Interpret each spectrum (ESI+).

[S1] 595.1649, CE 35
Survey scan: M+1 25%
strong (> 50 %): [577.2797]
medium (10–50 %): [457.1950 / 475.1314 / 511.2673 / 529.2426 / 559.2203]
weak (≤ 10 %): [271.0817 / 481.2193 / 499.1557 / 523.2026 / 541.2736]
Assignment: Best ion formula, uncertain: C27H31O15+. Some main peaks are unassigned, so the spectrum may be mixed. Eluted at 33.9 min.

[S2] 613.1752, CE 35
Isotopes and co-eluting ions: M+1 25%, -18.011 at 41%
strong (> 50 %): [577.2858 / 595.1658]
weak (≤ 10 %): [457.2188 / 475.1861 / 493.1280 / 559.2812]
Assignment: Best ion formula, uncertain: C27H33O16+. (p = 0.53). Eluted at 33.9 min.

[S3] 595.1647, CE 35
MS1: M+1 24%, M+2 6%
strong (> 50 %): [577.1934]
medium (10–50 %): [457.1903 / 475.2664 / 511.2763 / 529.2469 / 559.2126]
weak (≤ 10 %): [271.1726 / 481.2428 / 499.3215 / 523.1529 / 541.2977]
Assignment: Best ion formula, uncertain: C27H31O15+. This scan alone may not settle the call. Some main peaks are unassigned, so the spectrum may be mixed. Eluted at 33.9 min.

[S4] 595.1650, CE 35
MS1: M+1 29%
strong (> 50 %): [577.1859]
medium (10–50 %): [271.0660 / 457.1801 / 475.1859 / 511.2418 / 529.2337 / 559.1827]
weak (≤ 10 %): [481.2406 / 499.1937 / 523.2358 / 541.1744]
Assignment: Best ion formula, uncertain: C27H31O15+. This scan alone may not settle the call. Some main peaks are unassigned, so the spectrum may be mixed. Eluted at 33.9 min.

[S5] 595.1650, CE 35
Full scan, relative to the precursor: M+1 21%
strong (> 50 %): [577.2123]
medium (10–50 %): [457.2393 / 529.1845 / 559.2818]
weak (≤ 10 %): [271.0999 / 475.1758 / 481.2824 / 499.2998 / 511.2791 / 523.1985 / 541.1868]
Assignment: Best ion formula, uncertain: C27H31O15+. This scan alone may not settle the call. Some main peaks are unassigned, so the spectrum may be mixed. Eluted at 33.9 min.

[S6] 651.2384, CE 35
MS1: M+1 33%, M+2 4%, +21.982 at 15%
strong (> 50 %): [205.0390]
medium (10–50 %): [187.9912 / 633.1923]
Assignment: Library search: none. Candidate ion formulas, none certain: C30H39N2O14+ (70% of fragment height). Eluted at 33.8 min.

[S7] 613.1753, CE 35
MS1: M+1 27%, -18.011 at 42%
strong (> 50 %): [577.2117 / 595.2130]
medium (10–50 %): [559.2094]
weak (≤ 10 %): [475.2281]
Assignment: Best ion formula, uncertain: C27H33O16+. Another ion of the same compound would help confirm this. Some main peaks are unassigned, so the spectrum may be mixed. Eluted at 34.0 min.

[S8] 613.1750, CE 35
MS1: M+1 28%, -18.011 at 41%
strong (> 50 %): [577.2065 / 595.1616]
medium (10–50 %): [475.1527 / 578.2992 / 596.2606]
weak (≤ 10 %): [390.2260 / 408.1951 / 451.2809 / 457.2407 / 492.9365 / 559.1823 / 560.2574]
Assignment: Best ion formula, uncertain: C27H33O16+. Another ion of the same compound would help confirm this. Some main peaks are unassigned, so the spectrum may be mixed. Eluted at 33.9 min.

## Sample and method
Listed for the study as a whole: Petroselinum crispum, blank sample
Mass spectrometer: LTQ-FT (Thermo Fisher Scientific)
Sample: tissue: shoot; cultivar: Paramount; treatment: cultivation shelf grown
Project: LC-MS analysis of parsley
